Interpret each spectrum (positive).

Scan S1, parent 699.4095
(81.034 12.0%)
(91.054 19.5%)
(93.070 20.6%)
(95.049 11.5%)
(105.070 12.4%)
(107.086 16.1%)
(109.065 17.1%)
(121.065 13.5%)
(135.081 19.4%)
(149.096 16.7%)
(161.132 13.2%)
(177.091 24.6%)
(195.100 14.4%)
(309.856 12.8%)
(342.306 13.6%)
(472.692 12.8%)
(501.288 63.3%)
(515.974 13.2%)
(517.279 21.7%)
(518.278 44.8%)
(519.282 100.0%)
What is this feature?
Ion formula probably C40H59O10+. Elutes at 685 s.

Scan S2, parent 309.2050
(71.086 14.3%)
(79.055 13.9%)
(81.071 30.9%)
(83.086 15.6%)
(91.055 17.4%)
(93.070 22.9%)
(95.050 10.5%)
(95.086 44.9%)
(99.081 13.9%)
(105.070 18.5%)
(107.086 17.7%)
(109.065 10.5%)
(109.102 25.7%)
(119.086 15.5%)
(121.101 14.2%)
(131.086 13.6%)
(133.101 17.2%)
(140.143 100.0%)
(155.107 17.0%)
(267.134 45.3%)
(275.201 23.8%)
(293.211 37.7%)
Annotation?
Ion formula probably C18H29O4+. Estimated probability 0.72. Elutes at 686 s.
Peaks: 71.086 = C5H11+ | 79.055 = C6H7+ | 81.071 = C6H9+ | 83.086 = C6H11+ | 91.055 = C7H7+ | 93.070 = C7H9+ | 95.050 = C6H7O+ | 95.086 = C7H11+ | 99.081 = C6H11O+ | 105.070 = C8H9+ | 107.086 = C8H11+ | 109.065 = C7H9O+ | 109.102 = C8H13+ | 119.086 = C9H11+ | 121.101 = C9H13+ | 131.086 = C10H11+ | 133.101 = C10H13+ | 155.107 = C9H15O2+

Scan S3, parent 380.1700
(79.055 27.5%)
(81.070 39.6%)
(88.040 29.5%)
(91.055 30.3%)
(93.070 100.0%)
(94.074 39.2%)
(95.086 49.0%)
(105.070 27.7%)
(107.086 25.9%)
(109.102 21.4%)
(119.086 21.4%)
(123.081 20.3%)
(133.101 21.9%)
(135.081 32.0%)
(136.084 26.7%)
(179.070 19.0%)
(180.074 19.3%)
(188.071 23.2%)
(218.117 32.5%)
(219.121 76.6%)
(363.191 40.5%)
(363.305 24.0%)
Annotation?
Composition C19H26NO7+; not identified further. A better scan would help confirm this. Estimated probability 0.96. Elutes at 687 s.
Peaks: 79.055 = C6H7+ | 81.070 = C6H9+ | 88.040 = C3H6NO2+ | 91.055 = C7H7+ | 93.070 = C7H9+ | 95.086 = C7H11+ | 105.070 = C8H9+ | 107.086 = C8H11+ | 109.102 = C8H13+ | 119.086 = C9H11+ | 123.081 = C8H11O+ | 133.101 = C10H13+ | 135.081 = C9H11O+ | 179.070 = C10H11O3+ | 188.071 = C11H10NO2+ | 218.117 = C13H16NO2+

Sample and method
MS platform: Q Exactive
Medium: MYM
Extract: methanol
Run type: medium control
Title: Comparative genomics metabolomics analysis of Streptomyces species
